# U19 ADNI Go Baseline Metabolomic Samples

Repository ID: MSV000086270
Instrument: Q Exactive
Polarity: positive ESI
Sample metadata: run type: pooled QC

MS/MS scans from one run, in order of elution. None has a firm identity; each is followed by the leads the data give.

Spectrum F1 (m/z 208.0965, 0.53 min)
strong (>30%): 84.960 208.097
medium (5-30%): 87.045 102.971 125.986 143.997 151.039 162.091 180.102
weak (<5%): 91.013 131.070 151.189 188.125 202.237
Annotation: Tentative composition C11H14NO3+. A better scan would help confirm this.

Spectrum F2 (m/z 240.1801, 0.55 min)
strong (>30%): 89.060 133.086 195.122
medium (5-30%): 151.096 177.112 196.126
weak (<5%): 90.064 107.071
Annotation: Likely 3,6,9,12-Tetraoxatetradecan-1-ol, CCOCCOCCOCCOCCO (C10H22O5, [M+NH4]+). Class: Organooxygen compounds.
Ranked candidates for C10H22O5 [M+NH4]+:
3,6,9,12-Tetraoxatetradecan-1-ol, CCOCCOCCOCCOCCO, p=0.73
other, p=0.27
Peak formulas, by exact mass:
195.122: C8H19O5+ (loss of C2H7N)
177.112: C8H17O4+ (loss of C2H9NO)
151.096: C6H15O4+ (piece *OCCOCCOCCO)
107.071: C4H11O3+ (piece *OCCOCCO)
89.060: C4H9O2+ (loss of C6H17NO3)

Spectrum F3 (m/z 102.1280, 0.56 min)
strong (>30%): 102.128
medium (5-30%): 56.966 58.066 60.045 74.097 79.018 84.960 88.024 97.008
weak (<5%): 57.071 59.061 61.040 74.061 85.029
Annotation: [M+H]+ of C6H15N; best candidate, uncertain: Triethylamine, CCN(CC)CC.

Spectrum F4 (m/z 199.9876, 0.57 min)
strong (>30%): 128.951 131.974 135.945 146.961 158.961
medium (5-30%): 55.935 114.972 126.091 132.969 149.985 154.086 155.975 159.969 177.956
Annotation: Reads as inorganic or metal-containing ion.

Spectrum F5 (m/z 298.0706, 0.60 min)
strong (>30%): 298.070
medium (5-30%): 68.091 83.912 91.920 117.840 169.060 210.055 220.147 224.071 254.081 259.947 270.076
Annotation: Tentative composition C16H12NO5+.
Ranked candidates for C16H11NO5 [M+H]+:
CC1=CC(=Cc2ccc(-c3ccccc3[N+](=O)[O-])o2)C(=O)O1, p=0.42
1-[5-(5-hydroxy-1-benzofuran-2-yl)-2-nitrophenyl]ethanone, CC(=O)c1cc(-c2cc3cc(O)ccc3o2)ccc1[N+](=O)[O-], p=0.04
COC(=O)c1ccc(C=C2N=C(c3ccco3)OC2=O)cc1, p=0.04
other, p=0.50
Peak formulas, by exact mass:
298.070: C16H12NO5+ precursor
270.076: C15H12NO4+ (loss of CO)
254.081: C15H12NO3+ (loss of CO2)
224.071: C14H10NO2+ (loss of C2H2O3)
210.055: C13H8NO2+ (loss of C3H4O3)

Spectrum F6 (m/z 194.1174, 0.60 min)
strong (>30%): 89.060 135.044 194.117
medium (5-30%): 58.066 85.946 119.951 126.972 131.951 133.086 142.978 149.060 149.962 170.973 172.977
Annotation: Composition C11H16NO2+; not identified further. A better scan would help confirm this.

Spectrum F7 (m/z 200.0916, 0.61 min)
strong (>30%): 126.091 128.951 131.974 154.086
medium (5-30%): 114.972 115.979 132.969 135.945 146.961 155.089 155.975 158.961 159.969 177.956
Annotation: Tentative composition C9H14NO4+. A better scan would help confirm this. Much of the strong signal is not assigned to this ion.

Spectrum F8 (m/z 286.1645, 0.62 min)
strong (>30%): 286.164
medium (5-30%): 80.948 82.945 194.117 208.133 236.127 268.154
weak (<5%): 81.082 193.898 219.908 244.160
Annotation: Tentative composition C14H24NO5+.
Peak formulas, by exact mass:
286.164: C14H24NO5+ precursor
268.154: C14H22NO4+ (loss of H2O)
208.133: C12H18NO2+ (loss of C2H6O3)
194.117: C11H16NO2+ (loss of C3H8O3)

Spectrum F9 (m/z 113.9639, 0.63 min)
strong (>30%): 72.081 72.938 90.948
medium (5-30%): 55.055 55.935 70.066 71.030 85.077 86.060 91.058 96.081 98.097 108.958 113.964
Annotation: Probably not a sample metabolite as such: iron adduct ion, FeC2H4NO+. A better scan would help confirm this.

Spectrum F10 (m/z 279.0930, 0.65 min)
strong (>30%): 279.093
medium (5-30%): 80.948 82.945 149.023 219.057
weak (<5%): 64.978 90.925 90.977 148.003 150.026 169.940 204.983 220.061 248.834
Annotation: Tentative composition C18H16OP+. A better scan would help confirm this.

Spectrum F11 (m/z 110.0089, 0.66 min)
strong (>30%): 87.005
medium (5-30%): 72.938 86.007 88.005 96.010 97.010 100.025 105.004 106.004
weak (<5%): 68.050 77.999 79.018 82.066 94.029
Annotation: Probably not a sample metabolite as such: magnesium adduct ion, MgC3H4NO2+.

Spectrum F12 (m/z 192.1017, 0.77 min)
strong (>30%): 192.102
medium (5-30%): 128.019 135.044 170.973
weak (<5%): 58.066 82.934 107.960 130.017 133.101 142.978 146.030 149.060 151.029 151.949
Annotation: Tentative composition C11H14NO2+. A better scan would help confirm this.

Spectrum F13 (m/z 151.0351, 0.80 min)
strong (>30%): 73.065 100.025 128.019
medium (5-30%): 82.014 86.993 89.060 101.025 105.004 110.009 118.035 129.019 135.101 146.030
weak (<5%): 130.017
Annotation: Probably not a sample metabolite as such: magnesium adduct ion, MgC5H7N2O2+.

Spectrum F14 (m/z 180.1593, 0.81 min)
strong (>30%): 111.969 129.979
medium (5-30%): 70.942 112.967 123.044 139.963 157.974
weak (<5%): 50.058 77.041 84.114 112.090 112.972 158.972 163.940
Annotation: Reads as inorganic or metal-containing ion.

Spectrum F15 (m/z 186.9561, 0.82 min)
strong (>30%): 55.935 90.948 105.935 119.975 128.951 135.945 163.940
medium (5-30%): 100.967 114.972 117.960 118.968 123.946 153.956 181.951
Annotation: Reads as inorganic or metal-containing ion.

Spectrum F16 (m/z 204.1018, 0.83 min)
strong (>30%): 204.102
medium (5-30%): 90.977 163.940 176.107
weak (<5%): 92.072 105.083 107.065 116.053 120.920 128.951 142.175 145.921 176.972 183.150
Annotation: Tentative composition C12H14NO2+. May be an in-source fragment.
Peak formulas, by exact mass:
204.102: C12H14NO2+ precursor
176.107: C11H14NO+ (loss of CO)

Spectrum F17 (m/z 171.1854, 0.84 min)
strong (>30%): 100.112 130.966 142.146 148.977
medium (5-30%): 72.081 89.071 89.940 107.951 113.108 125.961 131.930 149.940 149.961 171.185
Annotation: Likely formula C10H22N2 ([M+H]+, ion C10H23N2+). Much of the strong signal is not assigned to this ion.

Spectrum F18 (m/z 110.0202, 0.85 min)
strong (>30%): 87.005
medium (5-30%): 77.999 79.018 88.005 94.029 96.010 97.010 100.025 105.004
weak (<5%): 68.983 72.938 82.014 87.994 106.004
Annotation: Probably not a sample metabolite as such: magnesium adduct ion, MgC2H4N3O+.

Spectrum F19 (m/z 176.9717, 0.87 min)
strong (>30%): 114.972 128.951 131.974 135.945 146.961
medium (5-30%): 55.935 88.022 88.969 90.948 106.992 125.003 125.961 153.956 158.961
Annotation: Reads as inorganic or metal-containing ion.

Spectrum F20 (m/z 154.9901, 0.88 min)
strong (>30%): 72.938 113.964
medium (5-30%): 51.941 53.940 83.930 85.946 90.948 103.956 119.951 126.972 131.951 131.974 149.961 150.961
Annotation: Reads as inorganic or metal-containing ion.

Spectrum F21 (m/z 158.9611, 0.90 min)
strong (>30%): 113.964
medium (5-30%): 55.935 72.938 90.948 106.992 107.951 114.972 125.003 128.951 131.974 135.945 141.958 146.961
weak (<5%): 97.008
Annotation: Reads as inorganic or metal-containing ion.

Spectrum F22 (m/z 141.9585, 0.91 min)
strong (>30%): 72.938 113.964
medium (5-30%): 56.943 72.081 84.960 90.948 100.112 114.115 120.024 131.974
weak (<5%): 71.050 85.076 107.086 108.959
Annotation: Reads as inorganic or metal-containing ion.

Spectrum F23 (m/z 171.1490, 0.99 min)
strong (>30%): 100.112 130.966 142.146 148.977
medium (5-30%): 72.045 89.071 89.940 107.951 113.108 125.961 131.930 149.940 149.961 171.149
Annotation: Likely formula C9H18N2O ([M+H]+, ion C9H19N2O+).

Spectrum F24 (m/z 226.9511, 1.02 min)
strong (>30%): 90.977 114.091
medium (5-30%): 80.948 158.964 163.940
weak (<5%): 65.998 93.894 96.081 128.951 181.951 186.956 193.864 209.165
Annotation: Reads as inorganic or metal-containing ion.

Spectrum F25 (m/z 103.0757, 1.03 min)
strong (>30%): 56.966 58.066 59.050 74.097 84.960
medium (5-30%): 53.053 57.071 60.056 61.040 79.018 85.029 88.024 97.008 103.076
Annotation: Tentative composition C5H11O2+. This spectrum alone may not be enough to confirm it.

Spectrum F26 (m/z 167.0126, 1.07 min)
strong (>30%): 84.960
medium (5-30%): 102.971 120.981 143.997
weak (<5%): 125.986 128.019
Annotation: Reads as inorganic or metal-containing ion.

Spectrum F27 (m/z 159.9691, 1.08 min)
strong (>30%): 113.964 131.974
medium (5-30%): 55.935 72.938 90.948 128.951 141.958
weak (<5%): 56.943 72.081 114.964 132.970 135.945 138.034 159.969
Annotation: Reads as inorganic or metal-containing ion.

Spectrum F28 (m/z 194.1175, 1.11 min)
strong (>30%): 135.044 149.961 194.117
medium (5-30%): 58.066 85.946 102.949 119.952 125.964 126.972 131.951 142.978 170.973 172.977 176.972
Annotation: Tentative composition C11H16NO2+. A better scan would help confirm this. Much of the strong signal is not assigned to this ion.

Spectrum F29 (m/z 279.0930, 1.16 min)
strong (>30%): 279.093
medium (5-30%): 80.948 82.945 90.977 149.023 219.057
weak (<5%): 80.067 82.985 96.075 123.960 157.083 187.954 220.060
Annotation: Composition C18H16OP+; not identified further. A better scan would help confirm this.
